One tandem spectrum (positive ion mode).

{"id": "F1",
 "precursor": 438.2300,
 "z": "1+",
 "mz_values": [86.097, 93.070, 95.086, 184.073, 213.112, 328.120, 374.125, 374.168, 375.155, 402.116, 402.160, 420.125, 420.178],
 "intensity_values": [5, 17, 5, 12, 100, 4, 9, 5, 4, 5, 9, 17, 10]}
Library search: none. Candidate ion formulas, none certain: C23H36NO5S+ (49% of fragment height). Low-mass fragments fit 93.070 C7H9+, 86.097 C5H12N+. tR 3.2 min.

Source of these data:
Source given for the study: environmental samples
Acquired on: Q Exactive
Sample metadata: latitude and longitude as deposited: 34.85 N, 121.58 W; method: C18 reverse phase, positive ESI, Q Exactive; extract: PPL solid-phase extraction, methanol elution; material: seawater dissolved organic matter
Study: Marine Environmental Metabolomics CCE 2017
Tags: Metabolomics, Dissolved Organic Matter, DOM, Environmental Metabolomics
